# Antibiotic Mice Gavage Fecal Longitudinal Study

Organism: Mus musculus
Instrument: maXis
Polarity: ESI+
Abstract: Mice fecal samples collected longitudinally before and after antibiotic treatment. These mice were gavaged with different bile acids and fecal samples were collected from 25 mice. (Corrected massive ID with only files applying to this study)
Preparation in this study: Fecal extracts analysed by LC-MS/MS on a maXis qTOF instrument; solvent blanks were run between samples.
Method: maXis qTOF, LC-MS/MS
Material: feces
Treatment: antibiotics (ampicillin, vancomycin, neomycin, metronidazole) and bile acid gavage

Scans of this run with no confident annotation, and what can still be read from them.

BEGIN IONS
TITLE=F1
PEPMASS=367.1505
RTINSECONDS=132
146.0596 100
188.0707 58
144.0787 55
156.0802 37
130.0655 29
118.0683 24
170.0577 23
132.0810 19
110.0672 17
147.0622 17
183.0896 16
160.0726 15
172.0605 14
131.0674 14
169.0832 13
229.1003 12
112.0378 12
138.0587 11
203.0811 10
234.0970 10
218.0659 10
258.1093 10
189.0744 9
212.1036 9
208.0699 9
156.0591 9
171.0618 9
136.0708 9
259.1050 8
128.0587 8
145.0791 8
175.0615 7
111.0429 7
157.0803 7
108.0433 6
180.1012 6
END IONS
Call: Likely 1-beta-D-Glucopyranosyl-L-tryptophan, NC(Cc1cn(C2OC(CO)C(O)C(O)C2O)c2ccccc12)C(=O)O or a close isomer (C17H22N2O7, [M+H]+). Likely class: Nucleoside and nucleotide analogues. Confidence 0.81.
Structure candidates for C17H22N2O7 [M+H]+, most likely first: 0.33 1-beta-D-Glucopyranosyl-L-tryptophan, NC(Cc1cn(C2OC(CO)C(O)C(O)C2O)c2ccccc12)C(=O)O | 0.25 Tryptophan 2-C-mannoside, NC(Cc1c(C2OC(CO)C(O)C(O)C2O)[nH]c2ccccc12)C(=O)O | 0.05 NC(Cc1c[nH]c2ccccc12)C(=O)OC1C(O)OC(CO)C(O)C1O | 0.03 O=C(O)C(Cc1c[nH]c2ccccc12)NC1OC(CO)C(O)C(O)C1O | 0.34 something else

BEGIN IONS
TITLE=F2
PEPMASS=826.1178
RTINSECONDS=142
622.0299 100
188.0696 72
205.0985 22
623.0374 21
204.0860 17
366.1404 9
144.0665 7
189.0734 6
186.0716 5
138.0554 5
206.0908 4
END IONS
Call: Precursor loses C8H13NO5 to 623.0374. Fragments with one fitting formula: 138.0554 C7H8NO2+.

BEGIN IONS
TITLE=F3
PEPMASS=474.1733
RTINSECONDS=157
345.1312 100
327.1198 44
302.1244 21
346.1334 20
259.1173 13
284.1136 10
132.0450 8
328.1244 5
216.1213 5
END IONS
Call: Likely Folinic acid, Nc1nc(=O)c2c([nH]1)NCC(CNc1ccc(C(=O)NC(CCC(=O)O)C(=O)O)cc1)N2C=O (C20H23N7O7, [M+H]+). Likely class: Carboxylic acids and derivatives. Confidence 0.74.
Structure candidates for C20H23N7O7 [M+H]+, most likely first: 0.74 Folinic acid, Nc1nc(=O)c2c([nH]1)NCC(CNc1ccc(C(=O)NC(CCC(=O)O)C(=O)O)cc1)N2C=O | 0.05 CN1C(=O)c2nc(N)nc(=O)n2CC1CNc1ccc(C(=O)NC(CCC(=O)O)C(=O)O)cc1 | 0.03 10-Formyltetrahydrofolate, Nc1nc2c(c(=O)[nH]1)NC(CN(C=O)c1ccc(C(=O)NC(CCC(=O)O)C(=O)O)cc1)CN2 | 0.18 something else

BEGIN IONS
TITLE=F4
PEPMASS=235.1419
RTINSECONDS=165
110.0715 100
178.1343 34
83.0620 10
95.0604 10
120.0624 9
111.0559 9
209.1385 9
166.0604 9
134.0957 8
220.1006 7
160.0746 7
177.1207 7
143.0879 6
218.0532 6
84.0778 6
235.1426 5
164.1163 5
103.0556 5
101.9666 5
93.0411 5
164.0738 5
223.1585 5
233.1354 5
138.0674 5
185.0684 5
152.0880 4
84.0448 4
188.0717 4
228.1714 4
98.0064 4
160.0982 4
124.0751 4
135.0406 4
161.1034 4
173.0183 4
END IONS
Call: Fragments with one fitting formula: 134.0957 C9H12N+, 111.0559 C5H7N2O+, 95.0604 C5H7N2+.

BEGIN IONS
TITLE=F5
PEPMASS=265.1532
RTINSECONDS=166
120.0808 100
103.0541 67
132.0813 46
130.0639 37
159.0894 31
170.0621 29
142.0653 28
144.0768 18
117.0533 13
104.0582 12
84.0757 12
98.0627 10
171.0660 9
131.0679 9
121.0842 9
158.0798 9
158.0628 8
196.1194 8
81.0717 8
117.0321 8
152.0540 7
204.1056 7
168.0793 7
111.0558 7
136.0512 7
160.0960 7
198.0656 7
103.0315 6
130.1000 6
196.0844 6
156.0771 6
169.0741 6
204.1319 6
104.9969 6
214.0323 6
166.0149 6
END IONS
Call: Ion C14H21N2O3+, likely [M+H]+ of C14H20N2O3; structure open. A better scan would help confirm this. Confidence 0.77.

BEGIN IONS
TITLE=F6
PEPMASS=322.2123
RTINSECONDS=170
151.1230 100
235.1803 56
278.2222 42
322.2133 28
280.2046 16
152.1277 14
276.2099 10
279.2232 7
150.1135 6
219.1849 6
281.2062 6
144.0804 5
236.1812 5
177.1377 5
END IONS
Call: Ranked ion formulas (unconfirmed): C17H28N3O3+ 0.86. The first would be C17H27N3O3 as [M+H]+. Precursor loses CO2 to 278.2222. Fragments with one fitting formula: 151.1230 C9H15N2+, 144.0804 C10H10N+.

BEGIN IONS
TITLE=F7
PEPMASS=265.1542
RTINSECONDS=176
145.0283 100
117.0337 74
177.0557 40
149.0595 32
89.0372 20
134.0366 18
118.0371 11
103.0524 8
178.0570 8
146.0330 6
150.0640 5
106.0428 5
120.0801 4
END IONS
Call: Likely Feruloylputrescine, COc1cc(C=CC(=O)NCCCCN)ccc1O (C14H20N2O3, [M+H]+). Likely class: Cinnamic acids and derivatives. Confidence 0.75.
Structure candidates for C14H20N2O3 [M+H]+, most likely first: 0.75 Feruloylputrescine, COc1cc(C=CC(=O)NCCCCN)ccc1O | 0.25 something else

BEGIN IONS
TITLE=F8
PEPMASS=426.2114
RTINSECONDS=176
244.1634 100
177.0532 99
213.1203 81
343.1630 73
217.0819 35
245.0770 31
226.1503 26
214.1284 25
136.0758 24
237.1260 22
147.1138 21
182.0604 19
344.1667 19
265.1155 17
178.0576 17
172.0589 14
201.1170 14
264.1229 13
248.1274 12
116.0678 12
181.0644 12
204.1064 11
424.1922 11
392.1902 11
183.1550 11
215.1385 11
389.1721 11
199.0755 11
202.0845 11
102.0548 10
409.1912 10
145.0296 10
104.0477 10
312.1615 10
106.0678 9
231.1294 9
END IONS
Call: Fragments with one fitting formula: 136.0758 C8H10NO+, 102.0548 C4H8NO2+.

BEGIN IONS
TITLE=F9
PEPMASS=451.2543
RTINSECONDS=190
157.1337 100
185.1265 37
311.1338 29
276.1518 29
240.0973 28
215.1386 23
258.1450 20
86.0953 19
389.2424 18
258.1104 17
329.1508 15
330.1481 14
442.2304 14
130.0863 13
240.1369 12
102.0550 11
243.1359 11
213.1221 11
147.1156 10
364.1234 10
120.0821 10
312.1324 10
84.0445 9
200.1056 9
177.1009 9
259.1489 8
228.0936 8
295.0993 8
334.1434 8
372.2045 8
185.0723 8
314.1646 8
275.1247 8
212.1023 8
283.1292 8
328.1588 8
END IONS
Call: Fragments with one fitting formula: 157.1337 C8H17N2O+, 102.0550 C4H8NO2+, 86.0953 C5H12N+, 84.0445 C4H6NO+.

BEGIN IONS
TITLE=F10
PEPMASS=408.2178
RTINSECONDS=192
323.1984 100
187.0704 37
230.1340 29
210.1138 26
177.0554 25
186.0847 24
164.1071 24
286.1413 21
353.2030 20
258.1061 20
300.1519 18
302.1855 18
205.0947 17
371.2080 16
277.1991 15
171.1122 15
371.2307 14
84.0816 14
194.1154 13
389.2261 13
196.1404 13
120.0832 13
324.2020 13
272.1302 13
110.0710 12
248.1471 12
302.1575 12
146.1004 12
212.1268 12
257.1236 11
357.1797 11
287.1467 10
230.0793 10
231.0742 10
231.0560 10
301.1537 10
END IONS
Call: Fragments with one fitting formula: 164.1071 C10H14NO+, 84.0816 C5H10N+.

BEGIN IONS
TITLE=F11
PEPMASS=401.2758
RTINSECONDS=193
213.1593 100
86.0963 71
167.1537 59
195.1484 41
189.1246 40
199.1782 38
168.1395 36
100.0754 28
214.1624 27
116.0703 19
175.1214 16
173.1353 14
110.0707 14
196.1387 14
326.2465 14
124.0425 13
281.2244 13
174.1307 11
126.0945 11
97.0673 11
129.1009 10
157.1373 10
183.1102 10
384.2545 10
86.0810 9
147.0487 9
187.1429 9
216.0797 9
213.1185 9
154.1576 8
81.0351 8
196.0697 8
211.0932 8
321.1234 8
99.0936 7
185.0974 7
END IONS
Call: Best ion formula, uncertain: C19H37N4O5+. Confidence 0.55.

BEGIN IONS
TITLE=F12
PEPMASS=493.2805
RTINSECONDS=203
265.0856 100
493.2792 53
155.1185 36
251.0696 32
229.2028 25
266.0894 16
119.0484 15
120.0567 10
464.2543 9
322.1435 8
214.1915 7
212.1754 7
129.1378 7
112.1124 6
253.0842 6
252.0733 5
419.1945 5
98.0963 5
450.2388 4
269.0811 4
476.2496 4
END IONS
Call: [M+H]+ of C28H36N4O4; a weak lead is O=C1C2c3cc(ccc3OC2c2ccc(O)cc2)C2CC(O)=NCCCN1CCCCNCCCN2 or something close to it. Likely class: 2-arylbenzofuran flavonoids. Confidence 0.51.
Structure candidates for C28H36N4O4 [M+H]+, most likely first: 0.35 O=C1C2c3cc(ccc3OC2c2ccc(O)cc2)C2CC(O)=NCCCN1CCCCNCCCN2 | 0.12 O=C1CC2NCCCNCCCCN(CCCN1)C(=O)C=Cc1ccc(O)c(c1)Oc1ccc2cc1 | 0.11 O=C1CC2NCCCNCCCCN(CCCN1)C(=O)C1c3c(cccc32)OC1c1ccc(O)cc1 | 0.06 O=C1CC2NCCCCNCCCN(CCCN1)C(=O)C1c3cc2ccc3OC1c1ccc(O)cc1 | 0.36 something else

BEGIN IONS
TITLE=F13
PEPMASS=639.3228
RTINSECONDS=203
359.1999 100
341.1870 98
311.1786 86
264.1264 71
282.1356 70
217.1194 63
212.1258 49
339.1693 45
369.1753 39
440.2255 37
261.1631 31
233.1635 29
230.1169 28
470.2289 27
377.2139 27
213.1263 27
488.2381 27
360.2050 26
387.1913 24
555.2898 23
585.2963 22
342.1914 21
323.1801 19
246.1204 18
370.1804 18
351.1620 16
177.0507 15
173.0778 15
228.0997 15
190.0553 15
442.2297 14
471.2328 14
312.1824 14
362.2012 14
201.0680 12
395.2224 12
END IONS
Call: Ion C30H47N4O11+, likely [M+H]+ of C30H46N4O11; structure open. A better scan would help confirm this. Confidence 0.85.
Structure candidates for C30H46N4O11 [M+H]+, most likely first: 0.10 CC(C)CC(NC(=O)C(Cc1ccccc1)NCC(=O)C(O)C(O)C(O)CO)C(=O)NC(C(=O)N1CCCC1C(=O)O)C(C)O (in silico) | 0.90 something else

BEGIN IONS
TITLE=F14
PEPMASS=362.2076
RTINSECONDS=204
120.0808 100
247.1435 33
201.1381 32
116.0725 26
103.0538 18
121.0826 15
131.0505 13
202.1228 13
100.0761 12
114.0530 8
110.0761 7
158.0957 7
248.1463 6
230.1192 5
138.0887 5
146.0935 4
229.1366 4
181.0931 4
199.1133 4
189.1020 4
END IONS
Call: [M+H]+ of C19H27N3O4; a weak lead is Val-Phe-Pro, CC(C)C(N)C(=O)NC(Cc1ccccc1)C(=O)N1CCCC1C(=O)O or something close to it. Likely class: Carboxylic acids and derivatives. Confidence 0.52.
Structure candidates for C19H27N3O4 [M+H]+, most likely first: 0.07 Val-Phe-Pro, CC(C)C(N)C(=O)NC(Cc1ccccc1)C(=O)N1CCCC1C(=O)O | 0.05 Phe-Val-Pro, CC(C)C(NC(=O)C(N)Cc1ccccc1)C(=O)N1CCCC1C(=O)O | 0.88 something else

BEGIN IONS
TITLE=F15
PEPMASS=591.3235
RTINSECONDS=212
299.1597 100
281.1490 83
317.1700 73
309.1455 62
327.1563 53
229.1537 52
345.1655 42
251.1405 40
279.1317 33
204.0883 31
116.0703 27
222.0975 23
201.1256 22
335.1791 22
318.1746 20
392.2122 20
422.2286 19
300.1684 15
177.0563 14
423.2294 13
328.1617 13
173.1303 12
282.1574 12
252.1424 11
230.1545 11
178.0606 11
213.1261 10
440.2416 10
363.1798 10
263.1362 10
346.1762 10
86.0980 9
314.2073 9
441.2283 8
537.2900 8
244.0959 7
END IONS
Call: Best ion formula, uncertain: C26H47N4O11+. A better scan would help confirm this. Confidence 0.73.
